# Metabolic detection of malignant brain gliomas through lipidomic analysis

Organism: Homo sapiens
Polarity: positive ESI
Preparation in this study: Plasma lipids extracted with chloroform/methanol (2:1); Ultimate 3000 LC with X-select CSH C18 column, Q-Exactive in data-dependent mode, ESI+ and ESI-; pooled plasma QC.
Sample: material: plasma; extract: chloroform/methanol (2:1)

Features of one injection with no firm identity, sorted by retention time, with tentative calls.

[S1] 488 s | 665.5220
603.458; 225 / 602.456; 543 "C33H65NO6P+" / 596.481; 71 / 523.436; 59 / 393.259; 81 / 392.256; 796 "C19H39NO5P+" / 338.271; 68 "C20H36NO3+" / 330.218; 102 "C17H33NO3P+" / 303.038; 55 / 299.212; 61 / 263.237; 68 "C18H31O+" / 118.050; 86 "C4H8NO3+" / 109.102; 51 "C8H13+" / 103.970; 52 / 100.040; 69 "C4H6NO2+" / 95.086; 115 "C7H11+" / 85.102; 70 "C6H13+" / 81.071; 68 "C6H9+" / 74.061; 87 "C3H8NO+" / 71.086; 73 "C5H11+" / 67.055; 61 "C5H7+" / 60.065; 67 / 60.045; 85 "C2H6NO+" / 59.061; 1000 "C2H7N2+" / 57.071; 59 "C4H9+"
Best ion formula, uncertain: C35H74N2O7P+. This spectrum alone may not be enough to confirm it. Estimated probability 0.68.

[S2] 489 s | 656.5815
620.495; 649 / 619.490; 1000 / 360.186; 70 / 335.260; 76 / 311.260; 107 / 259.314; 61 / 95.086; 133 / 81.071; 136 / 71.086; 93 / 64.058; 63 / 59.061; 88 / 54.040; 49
Best ion formula, uncertain: C39H78NO6+. Much of the strong signal is not assigned to this ion.

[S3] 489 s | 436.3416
279.159; 48 "C16H23O4+" / 167.034; 170 "C8H7O4+" / 150.027; 47 / 149.023; 1000 "C8H5O3+" / 71.086; 168 "C5H11+" / 57.071; 88 "C4H9+"
Ion C26H46NO4+, likely [M+NH4]+ of C26H42O4; structure open. Estimated probability 0.92.
Chance of each structure for C26H42O4 [M+NH4]+: Dinonyl phthalate, CCCCCCCCCOC(=O)c1ccccc1C(=O)OCCCCCCCCC, p=0.11; Octyl decyl phthalate, CCCCCCCCCCOC(=O)c1ccccc1C(=O)OCCCCCCCC, p=0.05; 1-O-heptyl 2-O-undecyl benzene-1,2-dicarboxylate, CCCCCCCCCCCOC(=O)c1ccccc1C(=O)OCCCCCCC, p=0.04; bis(2-ethylheptyl) benzene-1,2-dicarboxylate, CCCCCC(CC)COC(=O)c1ccccc1C(=O)OCC(CC)CCCCC, p=0.03; none of these, p=0.77
